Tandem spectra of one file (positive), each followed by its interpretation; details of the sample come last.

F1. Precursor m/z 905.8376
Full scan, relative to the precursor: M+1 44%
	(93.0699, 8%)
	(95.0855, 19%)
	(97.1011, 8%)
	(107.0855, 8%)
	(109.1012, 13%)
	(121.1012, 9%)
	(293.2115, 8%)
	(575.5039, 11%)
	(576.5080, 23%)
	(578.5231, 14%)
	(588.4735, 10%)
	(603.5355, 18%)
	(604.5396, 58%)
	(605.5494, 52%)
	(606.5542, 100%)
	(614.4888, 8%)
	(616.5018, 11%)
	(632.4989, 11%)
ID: Composition C57H110NO6+; not identified further. What was isolated is the M+1 isotope of that ion. RT 13.7 min. Energy setting: 35.

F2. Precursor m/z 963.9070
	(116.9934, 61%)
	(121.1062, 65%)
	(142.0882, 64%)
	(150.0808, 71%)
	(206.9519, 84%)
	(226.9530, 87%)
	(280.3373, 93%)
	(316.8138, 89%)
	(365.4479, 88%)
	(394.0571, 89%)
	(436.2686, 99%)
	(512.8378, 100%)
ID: Composition C60H119N2O6+; not identified further. Another ion of the same compound would help confirm this. The spectrum may be mixed. RT 13.8 min. Energy setting: 35.

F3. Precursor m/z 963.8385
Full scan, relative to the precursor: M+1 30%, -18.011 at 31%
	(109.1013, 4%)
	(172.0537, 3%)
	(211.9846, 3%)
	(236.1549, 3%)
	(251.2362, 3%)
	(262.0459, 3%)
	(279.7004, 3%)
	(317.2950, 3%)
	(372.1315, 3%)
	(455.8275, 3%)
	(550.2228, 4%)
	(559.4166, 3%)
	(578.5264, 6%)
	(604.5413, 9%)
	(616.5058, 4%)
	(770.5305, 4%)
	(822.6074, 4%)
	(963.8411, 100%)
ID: Composition C61H112NaO6+; not identified further. Another ion of the same compound would help confirm this. RT 13.8 min. Energy setting: 35.

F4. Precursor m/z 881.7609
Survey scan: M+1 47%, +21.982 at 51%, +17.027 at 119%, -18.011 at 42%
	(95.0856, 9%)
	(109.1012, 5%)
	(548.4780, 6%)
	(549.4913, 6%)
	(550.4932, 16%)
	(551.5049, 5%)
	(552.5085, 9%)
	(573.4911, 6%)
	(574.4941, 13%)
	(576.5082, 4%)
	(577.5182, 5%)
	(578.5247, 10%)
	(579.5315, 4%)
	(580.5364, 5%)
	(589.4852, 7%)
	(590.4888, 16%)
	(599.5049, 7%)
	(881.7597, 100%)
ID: Best ion formula, uncertain: C57H101O6+. This scan alone may not settle the call. RT 13.7 min. Energy setting: 35.
Fragment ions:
- 95.0856 C7H11+
- 109.1012 C8H13+
- 548.4780 C35H64O4+•
- 551.5049 C35H67O4+
- 574.4941 C37H66O4+•
- 577.5182 C37H69O4+
- 589.4852 C37H65O5+
- 590.4888 C37H66O5+•
- 599.5049 C39H67O4+
- 881.7597 C57H101O6+ precursor

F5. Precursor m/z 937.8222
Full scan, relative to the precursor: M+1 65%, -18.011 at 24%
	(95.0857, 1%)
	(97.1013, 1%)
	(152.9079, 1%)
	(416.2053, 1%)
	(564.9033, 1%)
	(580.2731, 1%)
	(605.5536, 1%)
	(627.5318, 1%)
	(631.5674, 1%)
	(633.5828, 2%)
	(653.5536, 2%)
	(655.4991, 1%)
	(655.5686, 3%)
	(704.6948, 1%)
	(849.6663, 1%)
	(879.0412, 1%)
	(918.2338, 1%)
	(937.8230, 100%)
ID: Composition C59H110NaO6+; not identified further. Another ion of the same compound would help confirm this. RT 13.8 min. Energy setting: 35.

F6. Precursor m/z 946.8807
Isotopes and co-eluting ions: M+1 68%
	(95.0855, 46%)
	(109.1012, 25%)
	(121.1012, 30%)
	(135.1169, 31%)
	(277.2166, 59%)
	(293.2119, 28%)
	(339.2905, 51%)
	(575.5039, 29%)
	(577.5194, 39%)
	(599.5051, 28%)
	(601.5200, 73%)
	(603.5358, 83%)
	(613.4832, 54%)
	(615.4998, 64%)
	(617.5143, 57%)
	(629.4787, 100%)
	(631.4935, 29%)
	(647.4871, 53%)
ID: Best ion formula, uncertain: C60H116NO6+. RT 13.7 min. Energy setting: 35.
Fragment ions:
- 95.0855 C7H11+
- 109.1012 C8H13+
- 277.2166 C18H29O2+
- 293.2119 C18H29O3+
- 339.2905 C21H39O3+
- 575.5039 C37H67O4+
- 577.5194 C37H69O4+
- 603.5358 C39H71O4+

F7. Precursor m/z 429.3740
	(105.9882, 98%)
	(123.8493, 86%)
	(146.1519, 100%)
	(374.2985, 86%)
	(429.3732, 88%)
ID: Best ion formula, uncertain: C29H49O2+. This scan alone may not settle the call. RT 13.7 min. Energy setting: 35.

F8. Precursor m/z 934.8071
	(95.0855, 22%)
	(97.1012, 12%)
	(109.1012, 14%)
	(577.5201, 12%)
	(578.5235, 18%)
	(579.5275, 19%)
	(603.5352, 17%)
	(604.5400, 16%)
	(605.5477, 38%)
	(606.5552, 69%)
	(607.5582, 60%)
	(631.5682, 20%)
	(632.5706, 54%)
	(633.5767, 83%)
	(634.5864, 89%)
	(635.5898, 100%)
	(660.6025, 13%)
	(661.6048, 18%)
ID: Best ion formula, uncertain: C57H108NO8+. This scan alone may not settle the call. The spectrum may be mixed. RT 13.8 min. Energy setting: 35.

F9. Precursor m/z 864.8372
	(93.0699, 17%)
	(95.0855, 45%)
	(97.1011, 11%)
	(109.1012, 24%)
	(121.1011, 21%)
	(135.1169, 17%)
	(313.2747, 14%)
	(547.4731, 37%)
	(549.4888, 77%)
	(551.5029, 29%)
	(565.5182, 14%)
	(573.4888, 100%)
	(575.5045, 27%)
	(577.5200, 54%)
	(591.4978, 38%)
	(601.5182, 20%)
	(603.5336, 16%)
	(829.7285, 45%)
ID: Best ion formula, uncertain: C55H110NO5+. This scan alone may not settle the call. Some main peaks are unassigned, so the spectrum may be mixed. RT 13.6 min. Energy setting: 35.

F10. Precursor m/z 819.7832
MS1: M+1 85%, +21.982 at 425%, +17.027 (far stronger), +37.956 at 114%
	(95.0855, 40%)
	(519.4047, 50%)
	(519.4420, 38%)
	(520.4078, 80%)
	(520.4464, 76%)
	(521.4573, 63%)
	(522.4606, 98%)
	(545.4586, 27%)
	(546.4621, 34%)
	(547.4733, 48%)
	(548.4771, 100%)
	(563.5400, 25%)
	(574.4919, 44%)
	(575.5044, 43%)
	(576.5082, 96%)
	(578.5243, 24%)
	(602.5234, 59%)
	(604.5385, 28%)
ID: Best ion formula, uncertain: C53H103O5+. RT 13.6 min. Energy setting: 35.

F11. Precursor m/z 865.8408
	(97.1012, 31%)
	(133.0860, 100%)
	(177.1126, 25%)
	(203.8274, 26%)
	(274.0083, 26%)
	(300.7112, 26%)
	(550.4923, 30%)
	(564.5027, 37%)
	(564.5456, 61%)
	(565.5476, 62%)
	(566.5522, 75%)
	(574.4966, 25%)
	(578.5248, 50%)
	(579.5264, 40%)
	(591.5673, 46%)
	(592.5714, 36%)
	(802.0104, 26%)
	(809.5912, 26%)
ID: Best ion formula, uncertain: C55H110NO5+. What was isolated is the M+1 isotope of that ion. The spectrum may be mixed. RT 13.7 min. Energy setting: 35.

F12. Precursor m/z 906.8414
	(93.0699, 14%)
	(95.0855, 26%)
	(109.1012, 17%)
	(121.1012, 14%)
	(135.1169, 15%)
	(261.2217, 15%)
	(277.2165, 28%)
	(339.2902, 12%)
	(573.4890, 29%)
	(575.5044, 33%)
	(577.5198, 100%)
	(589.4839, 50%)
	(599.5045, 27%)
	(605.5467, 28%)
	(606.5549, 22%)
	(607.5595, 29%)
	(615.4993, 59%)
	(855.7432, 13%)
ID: Best ion formula, uncertain: C57H110NO6+. The spectrum may be mixed. RT 13.7 min. Energy setting: 35.

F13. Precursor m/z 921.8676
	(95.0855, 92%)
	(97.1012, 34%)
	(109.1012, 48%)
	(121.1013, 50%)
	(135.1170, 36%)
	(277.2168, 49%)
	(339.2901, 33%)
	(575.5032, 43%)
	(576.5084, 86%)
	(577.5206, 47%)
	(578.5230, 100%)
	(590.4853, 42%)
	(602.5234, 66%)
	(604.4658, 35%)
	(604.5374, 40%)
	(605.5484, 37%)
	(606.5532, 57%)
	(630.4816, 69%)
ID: Composition C58H114NO6+; not identified further. Likely class: Glycerolipids. What was isolated is the M+1 isotope of that ion. The spectrum may be mixed. RT 13.7 min. Energy setting: 35.

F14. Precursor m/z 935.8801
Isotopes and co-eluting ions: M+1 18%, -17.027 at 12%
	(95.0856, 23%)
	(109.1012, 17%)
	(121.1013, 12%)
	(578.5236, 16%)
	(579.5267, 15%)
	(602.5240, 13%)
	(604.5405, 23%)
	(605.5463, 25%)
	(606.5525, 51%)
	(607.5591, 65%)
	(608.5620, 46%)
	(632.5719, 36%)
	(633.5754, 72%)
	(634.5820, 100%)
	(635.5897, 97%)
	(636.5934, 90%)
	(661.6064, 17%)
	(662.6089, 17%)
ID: Best ion formula, uncertain: C59H116NO6+. What was isolated is the M+1 isotope of that ion. RT 13.8 min. Energy setting: 35.

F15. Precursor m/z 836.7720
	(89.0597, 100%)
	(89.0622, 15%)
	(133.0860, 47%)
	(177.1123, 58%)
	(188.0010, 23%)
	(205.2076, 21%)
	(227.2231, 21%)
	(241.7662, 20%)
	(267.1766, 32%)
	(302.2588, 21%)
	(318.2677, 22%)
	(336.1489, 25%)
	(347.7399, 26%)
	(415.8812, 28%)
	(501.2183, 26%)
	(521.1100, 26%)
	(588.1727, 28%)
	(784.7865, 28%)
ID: Best ion formula, uncertain: C52H102NO6+. RT 13.8 min. Energy setting: 35.

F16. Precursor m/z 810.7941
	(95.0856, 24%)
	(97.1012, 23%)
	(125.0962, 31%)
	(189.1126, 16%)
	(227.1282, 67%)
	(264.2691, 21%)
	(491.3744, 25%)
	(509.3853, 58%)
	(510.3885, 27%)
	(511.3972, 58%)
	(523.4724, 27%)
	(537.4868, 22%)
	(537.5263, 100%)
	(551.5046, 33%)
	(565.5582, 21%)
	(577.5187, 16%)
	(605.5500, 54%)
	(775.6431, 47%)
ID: Best ion formula, uncertain: C51H104NO5+. Some main peaks are unassigned, so the spectrum may be mixed. The spectrum may be mixed. RT 13.6 min. Energy setting: 35.

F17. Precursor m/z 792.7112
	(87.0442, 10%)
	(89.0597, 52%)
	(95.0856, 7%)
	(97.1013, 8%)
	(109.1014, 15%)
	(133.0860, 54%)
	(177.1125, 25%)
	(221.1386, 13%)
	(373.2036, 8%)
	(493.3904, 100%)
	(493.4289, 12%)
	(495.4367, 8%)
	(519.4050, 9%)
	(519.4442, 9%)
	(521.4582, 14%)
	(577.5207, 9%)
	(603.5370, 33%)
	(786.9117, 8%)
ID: Best ion formula, uncertain: C49H94NO6+. The spectrum may be mixed. RT 13.9 min. Energy setting: 35.
Fragment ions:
- 87.0442 C4H7O2+
- 95.0856 C7H11+
- 97.1013 C7H13+
- 109.1014 C8H13+
- 493.3904 C30H53O5+
- 521.4582 C33H61O4+
- 577.5207 C37H69O4+
- 603.5370 C39H71O4+ loss of C10H23NO2

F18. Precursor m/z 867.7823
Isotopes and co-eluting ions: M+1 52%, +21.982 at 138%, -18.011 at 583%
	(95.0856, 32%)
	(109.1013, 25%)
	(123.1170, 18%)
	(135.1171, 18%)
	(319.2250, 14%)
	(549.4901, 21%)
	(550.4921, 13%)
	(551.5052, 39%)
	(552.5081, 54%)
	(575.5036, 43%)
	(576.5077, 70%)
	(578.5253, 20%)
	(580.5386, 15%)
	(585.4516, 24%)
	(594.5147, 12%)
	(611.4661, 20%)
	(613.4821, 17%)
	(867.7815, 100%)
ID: Best ion formula, uncertain: C55H104NaO5+. RT 13.7 min. Energy setting: 35.
Fragment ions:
- 95.0856 C7H11+
- 109.1013 C8H13+
- 123.1170 C9H15+
- 319.2250 C18H32NaO3+
- 549.4901 C35H65O4+
- 551.5052 C35H67O4+
- 585.4516 C35H62NaO5+
- 613.4821 C37H66NaO5+
- 867.7815 C55H104NaO5+ precursor

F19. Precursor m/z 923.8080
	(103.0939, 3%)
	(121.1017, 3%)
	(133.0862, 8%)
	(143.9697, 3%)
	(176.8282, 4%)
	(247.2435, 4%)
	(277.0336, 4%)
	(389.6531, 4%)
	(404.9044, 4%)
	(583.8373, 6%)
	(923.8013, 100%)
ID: Composition C58H108NaO6+; not identified further. Another ion of the same compound would help confirm this. RT 13.6 min. Energy setting: 35.

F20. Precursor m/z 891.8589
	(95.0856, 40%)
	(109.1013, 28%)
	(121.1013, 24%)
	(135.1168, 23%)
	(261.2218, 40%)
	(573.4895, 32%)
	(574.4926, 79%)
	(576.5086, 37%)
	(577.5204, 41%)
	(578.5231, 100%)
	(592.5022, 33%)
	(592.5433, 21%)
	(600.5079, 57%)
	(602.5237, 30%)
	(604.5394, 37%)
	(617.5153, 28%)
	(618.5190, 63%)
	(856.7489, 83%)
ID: Best ion formula, uncertain: C57H112NO5+. What was isolated is the M+1 isotope of that ion. The spectrum may be mixed. RT 13.6 min. Energy setting: 35.

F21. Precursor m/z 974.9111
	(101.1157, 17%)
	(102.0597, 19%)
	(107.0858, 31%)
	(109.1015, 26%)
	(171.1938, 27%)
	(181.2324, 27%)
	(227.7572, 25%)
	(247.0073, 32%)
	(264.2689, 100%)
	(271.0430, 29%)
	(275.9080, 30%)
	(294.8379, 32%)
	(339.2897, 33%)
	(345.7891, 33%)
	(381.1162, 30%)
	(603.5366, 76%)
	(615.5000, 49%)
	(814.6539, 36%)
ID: Best ion formula, uncertain: C62H120NO6+. The spectrum may be mixed. RT 13.8 min. Energy setting: 35.

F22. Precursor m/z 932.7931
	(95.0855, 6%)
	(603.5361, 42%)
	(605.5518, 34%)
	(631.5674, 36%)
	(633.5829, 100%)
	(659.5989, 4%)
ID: Likely formula C57H102O8 ([M+NH4]+, ion C57H106NO8+). Likely class: Glycerolipids. This scan alone may not settle the call. The spectrum may be mixed. RT 13.8 min. Energy setting: 35.
Fragment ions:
- 95.0855 C7H11+
- 603.5361 C39H71O4+
- 605.5518 C39H73O4+
- 631.5674 C41H75O4+
- 633.5829 C41H77O4+
- 659.5989 C43H79O4+

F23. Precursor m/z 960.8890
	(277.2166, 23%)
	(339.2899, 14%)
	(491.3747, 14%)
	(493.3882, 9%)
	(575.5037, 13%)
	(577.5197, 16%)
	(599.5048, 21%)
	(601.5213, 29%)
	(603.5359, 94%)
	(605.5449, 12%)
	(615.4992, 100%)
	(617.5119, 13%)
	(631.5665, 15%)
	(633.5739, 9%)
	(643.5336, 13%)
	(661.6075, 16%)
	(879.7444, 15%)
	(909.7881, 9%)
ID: Composition C61H116NO6+; not identified further. Likely class: Glycerolipids. What was isolated is the M+2 isotope of that ion. The spectrum may be mixed. RT 13.7 min. Energy setting: 35.

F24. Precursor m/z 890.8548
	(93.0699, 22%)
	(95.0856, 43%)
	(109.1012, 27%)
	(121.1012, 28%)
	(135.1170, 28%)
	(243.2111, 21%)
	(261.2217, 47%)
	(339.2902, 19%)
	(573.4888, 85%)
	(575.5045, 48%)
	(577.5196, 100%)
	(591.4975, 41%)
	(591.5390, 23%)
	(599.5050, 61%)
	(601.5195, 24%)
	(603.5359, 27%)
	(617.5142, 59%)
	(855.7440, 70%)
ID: Best ion formula, uncertain: C57H112NO5+. The spectrum may be mixed. RT 13.7 min. Energy setting: 35.

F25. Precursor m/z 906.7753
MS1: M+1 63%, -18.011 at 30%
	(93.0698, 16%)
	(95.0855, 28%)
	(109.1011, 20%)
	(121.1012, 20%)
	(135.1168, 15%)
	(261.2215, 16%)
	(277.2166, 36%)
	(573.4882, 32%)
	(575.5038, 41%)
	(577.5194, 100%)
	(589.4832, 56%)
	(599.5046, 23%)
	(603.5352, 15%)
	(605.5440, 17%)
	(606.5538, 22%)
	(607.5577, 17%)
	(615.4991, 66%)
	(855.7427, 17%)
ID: Best ion formula, uncertain: C55H104NO8+. RT 13.6 min. Energy setting: 35.
Fragment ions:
- 93.0698 C7H9+
- 95.0855 C7H11+
- 109.1011 C8H13+
- 261.2215 C18H29O+
- 277.2166 C18H29O2+
- 573.4882 C37H65O4+
- 575.5038 C37H67O4+
- 577.5194 C37H69O4+
- 589.4832 C37H65O5+
- 603.5352 C39H71O4+

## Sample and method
Species: Homo sapiens
MS platform: Obitrap ID-X Tribrid
Clinical group: deceased body donor
Time: 2-10 days (fresh, pre-placement)
Material: tibial bone
Decomposition stage: Fresh
Method: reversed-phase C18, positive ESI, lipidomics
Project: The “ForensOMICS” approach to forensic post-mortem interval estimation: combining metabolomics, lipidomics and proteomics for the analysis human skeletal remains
